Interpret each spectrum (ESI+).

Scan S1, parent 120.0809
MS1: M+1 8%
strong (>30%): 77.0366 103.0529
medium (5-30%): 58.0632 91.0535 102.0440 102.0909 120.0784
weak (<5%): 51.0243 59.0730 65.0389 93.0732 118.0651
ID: The ion is C8H10N+. This scan alone may not settle the call. Much of the strong signal is not assigned to this ion. RT 4.1 min.

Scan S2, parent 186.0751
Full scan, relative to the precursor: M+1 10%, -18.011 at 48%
strong (>30%): 81.0328 [C5H5O+] 84.0443 [C4H6NO+] 96.0412 138.0547 [C7H8NO2+ loss of CH4O2]
medium (5-30%): 43.0174 [C2H3O+] 53.0383 [C4H5+] 55.0162 56.0455 68.0444 69.0332 [C4H5O+] 70.0645 [C4H8N+] 80.0554 97.0297 98.0623 99.0472 109.0273 [C6H5O2+ loss of C2H7NO2] 126.0549 [C6H8NO2+ loss of C2H4O2] 144.0626
ID: Ion C8H12NO4+, likely [M+H-2H2O]+ of C8H15NO6; structure open. RT 4.1 min.
Candidates, with the chance of each: N-acetylglucosamine, CC(=O)NC1C(O)OC(CO)C(O)C1O as [M+H-2H2O]+: 27%; CC(=O)NC1C2OCC(O2)C(O)C1O as [M+H-H2O]+: 17%; N-Acetyl-D-Mannosamine, CC(=O)NC(C=O)C(O)C(O)C(O)CO as [M+H-2H2O]+: 13%; CC(=O)NC1=CC(O)C(CO)OC1O as [M+H-H2O]+: 4%; not listed: 39%

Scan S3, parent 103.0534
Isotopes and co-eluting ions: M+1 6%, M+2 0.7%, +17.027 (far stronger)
strong (>30%): 77.0391 [C6H5+ loss of C2H2]
medium (5-30%): 51.0263
weak (<5%): 44.0521 49.0050 50.0145 103.0502
ID: Best ion formula, uncertain: C8H7+. Another ion of the same compound would help confirm this. RT 4.2 min.

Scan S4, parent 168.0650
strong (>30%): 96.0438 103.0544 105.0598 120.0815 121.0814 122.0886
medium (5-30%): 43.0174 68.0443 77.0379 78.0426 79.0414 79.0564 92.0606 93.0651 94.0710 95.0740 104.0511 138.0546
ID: The ion is C8H10NO3+. This scan alone may not settle the call. RT 4.2 min.

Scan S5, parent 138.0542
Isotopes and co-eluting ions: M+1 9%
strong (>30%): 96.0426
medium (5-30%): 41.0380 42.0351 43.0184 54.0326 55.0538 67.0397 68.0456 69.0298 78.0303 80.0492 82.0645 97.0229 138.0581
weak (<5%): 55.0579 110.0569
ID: The ion is C7H8NO2+. Possibly formed in the source. Much of the strong signal is not assigned to this ion. RT 4.1 min.

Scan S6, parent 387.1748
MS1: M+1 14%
strong (>30%): 120.0785 138.0531 166.0853 [C9H12NO2+] 168.0651 [C8H10NO3+] 186.0777 204.0866 [C8H14NO5+]
medium (5-30%): 98.0595 [C5H8NO+] 126.0533 [C6H8NO2+] 144.0626
weak (<5%): 84.0456 96.0398 222.1034
ID: Best ion formula, uncertain: C17H27N2O8+. RT 4.2 min.
Candidates for C17H23NO8 [M+NH4]+, with the chance of each: CC(=O)NC1C(OC(Cc2ccccc2)C(=O)O)OC(CO)C(O)C1O (in silico): 11%; COc1cc(C(C)=O)ccc1OC1OC(CO)C(O)C(O)C1NC(C)=O: 8%; not listed: 81%

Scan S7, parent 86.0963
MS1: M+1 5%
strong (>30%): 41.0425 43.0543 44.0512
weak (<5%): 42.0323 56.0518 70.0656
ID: The ion is C5H12N+. This scan alone may not settle the call. Much of the strong signal is not assigned to this ion. RT 4.2 min.

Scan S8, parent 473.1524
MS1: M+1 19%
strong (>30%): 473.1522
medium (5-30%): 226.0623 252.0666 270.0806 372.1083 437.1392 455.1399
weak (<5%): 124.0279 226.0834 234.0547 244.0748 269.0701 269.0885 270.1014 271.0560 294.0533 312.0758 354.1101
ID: Losses from the precursor: H2O to 455.1399. Candidate ion formulas, none certain: C23H25N2O9+, score 0.22. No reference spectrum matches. RT 4.1 min.

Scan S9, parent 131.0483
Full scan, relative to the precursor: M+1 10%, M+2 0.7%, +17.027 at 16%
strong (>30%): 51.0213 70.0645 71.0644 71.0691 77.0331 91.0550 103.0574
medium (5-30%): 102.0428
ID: Fragments with one fitting formula: 91.0550 C7H7+, 70.0645 C4H8N+. Possible markers: 91.0550 (benzyl or tropylium), 70.0645 (proline immonium). No formula scored well. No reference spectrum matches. RT 4.1 min.

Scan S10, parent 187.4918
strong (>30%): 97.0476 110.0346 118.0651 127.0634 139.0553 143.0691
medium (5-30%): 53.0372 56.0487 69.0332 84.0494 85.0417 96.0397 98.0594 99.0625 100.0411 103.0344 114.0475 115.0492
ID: No formula scored well. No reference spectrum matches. RT 4.2 min.

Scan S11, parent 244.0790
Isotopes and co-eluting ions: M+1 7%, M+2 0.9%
strong (>30%): 85.0289 [C4H5O2+] 226.0686 [C8H13NNaO5+ loss of H2O] 244.0814 [C8H15NNaO6+ precursor]
medium (5-30%): 60.0774 120.0832 124.0342 143.0323 148.0262 148.0399 [C8H6NO2+ loss of H9NaO4] 226.0940
weak (<5%): 81.0695 82.0238 83.0054 101.0615 112.0471 144.0930 167.0375 208.0586
ID: [M+Na]+ of C8H15NO6; a weak lead is N-acetylglucosamine, CC(=O)NC1C(O)OC(CO)C(O)C1O or something close to it. Likely class: Organooxygen compounds. RT 4.1 min.
Candidates for C8H15NO6 [M+Na]+, with the chance of each: N-acetylglucosamine, CC(=O)NC1C(O)OC(CO)C(O)C1O: 31%; N-Acetyl-D-Mannosamine, CC(=O)NC(C=O)C(O)C(O)C(O)CO: 7%; 2-ethanimidoyl-6-(hydroxymethyl)oxane-2,3,4,5-tetrol, CC(=N)C1(O)OC(CO)C(O)C(O)C1O: 4%; CN(C=O)C1C(O)OC(CO)C(O)C1O: 4%; not listed: 54%

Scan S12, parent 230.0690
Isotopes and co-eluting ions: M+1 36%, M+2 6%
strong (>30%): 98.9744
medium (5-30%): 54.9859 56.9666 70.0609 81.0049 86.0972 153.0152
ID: Fragments with one fitting formula: 86.0972 C5H12N+. No formula scored well. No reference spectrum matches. RT 4.2 min.

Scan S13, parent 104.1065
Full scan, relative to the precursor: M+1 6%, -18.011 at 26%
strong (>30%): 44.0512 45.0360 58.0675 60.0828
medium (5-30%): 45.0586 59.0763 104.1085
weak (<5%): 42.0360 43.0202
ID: The ion is C5H14NO+. Another ion of the same compound would help confirm this. Much of the strong signal is not assigned to this ion. RT 4.2 min.

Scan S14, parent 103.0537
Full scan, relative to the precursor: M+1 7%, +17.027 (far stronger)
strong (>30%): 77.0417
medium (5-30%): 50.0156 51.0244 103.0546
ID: The ion is C8H7+. Another ion of the same compound would help confirm this. Much of the strong signal is not assigned to this ion. RT 4.1 min.

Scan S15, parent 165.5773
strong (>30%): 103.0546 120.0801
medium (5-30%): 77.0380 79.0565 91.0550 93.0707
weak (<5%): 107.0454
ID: No formula scored well. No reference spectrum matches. The spectrum may be mixed. RT 4.2 min.

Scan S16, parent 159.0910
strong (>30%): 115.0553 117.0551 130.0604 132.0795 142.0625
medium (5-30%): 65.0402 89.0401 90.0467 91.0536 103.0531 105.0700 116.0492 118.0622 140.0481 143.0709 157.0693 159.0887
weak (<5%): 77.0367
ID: The ion is C10H11N2+. Another ion of the same compound would help confirm this. RT 4.1 min.

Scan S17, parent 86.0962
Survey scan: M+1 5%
strong (>30%): 41.0398 [C3H5+ loss of C2H7N] 43.0553 [C3H7+ loss of C2H5N] 44.0531
medium (5-30%): 42.0360
weak (<5%): 40.9175 42.9272 56.0540
ID: Best ion formula, uncertain: C5H12N+. Possibly formed in the source. RT 4.2 min.

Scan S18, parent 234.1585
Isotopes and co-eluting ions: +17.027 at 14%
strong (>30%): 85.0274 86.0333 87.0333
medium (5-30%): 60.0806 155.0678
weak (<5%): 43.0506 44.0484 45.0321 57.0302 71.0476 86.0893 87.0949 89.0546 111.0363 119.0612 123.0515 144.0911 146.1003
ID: Best ion formula, uncertain: C11H22NO4+. What was isolated is the M+2 isotope of that ion. RT 4.1 min.

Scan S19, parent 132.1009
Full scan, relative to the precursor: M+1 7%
strong (>30%): 41.0389 [C3H5+ loss of C3H9NO2] 43.0553 [C3H7+ loss of C3H7NO2] 44.0503 [C2H6N+ loss of C4H8O2]
medium (5-30%): 86.0986
weak (<5%): 69.0706
ID: [M+H]+ of C6H13NO2; a weak lead is Leucine, CC(C)CC(N)C(=O)O or something close to it. Likely class: Carboxylic acids and derivatives. RT 4.2 min.
Candidates for C6H13NO2 [M+H]+, with the chance of each: Leucine, CC(C)CC(N)C(=O)O: 63%; Isoleucine, CCC(C)C(N)C(=O)O: 13%; not listed: 24%

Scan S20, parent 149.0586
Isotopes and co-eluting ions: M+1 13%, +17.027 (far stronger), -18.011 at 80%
strong (>30%): 65.0379 [C5H5+ loss of C4H4O2] 77.0342 79.0540 [C6H7+ loss of C3H2O2] 79.0627 91.0536 [C7H7+ loss of C2H2O2] 103.0531 [C8H7+ loss of CH2O2]
medium (5-30%): 104.0512 121.0289 [C7H5O2+ loss of C2H4] 121.0630
ID: Ion C9H9O2+, likely [M+H]+ of C9H8O2; structure open. RT 4.2 min.

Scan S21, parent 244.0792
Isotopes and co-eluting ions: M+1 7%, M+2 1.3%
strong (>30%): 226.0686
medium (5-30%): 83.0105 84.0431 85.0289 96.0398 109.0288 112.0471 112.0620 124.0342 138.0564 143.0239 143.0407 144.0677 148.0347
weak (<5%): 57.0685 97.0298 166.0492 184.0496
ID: Losses from the precursor: H2O to 226.0686. Fragments with one fitting formula: 85.0289 C4H5O2+. No formula scored well. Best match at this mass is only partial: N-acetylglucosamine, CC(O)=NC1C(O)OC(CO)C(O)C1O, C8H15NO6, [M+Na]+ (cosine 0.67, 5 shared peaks). RT 4.1 min.

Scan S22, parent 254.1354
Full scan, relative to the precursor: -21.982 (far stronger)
strong (>30%): 89.0281 120.0784 [C6H11NNa+]
medium (5-30%): 72.9398 167.1371
ID: Tentatively the lipid CAR 4:0 (C11H21NO4, [M+Na]+). Another ion of the same compound would help confirm this. RT 4.1 min.

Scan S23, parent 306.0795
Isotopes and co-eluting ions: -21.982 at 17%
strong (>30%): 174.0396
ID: [M+Na]+ of C10H13N5O5; a weak lead is Guanosine, Nc1nc2c(ncn2C2OC(CO)C(O)C2O)c(=O)[nH]1 or something close to it. Another ion of the same compound would help confirm this. RT 4.2 min.

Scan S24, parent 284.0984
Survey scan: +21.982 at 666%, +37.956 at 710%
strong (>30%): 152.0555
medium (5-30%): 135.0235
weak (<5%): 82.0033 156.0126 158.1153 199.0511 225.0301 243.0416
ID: [M+H]+ of C10H13N5O5; a weak lead is Guanosine, Nc1nc2c(ncn2C2OC(CO)C(O)C2O)c(=O)[nH]1 or something close to it. RT 4.3 min.

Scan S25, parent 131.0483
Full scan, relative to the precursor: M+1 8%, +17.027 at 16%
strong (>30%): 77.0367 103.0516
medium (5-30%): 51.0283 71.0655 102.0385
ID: The ion is C9H7O+. This scan alone may not settle the call. Much of the strong signal is not assigned to this ion. RT 4.2 min.

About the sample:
Source: Homo sapiens
Mass spectrometer: ABI Sciex 6600 TripleTOF
Genotype: wild type
Material: Cultured cells
Strain: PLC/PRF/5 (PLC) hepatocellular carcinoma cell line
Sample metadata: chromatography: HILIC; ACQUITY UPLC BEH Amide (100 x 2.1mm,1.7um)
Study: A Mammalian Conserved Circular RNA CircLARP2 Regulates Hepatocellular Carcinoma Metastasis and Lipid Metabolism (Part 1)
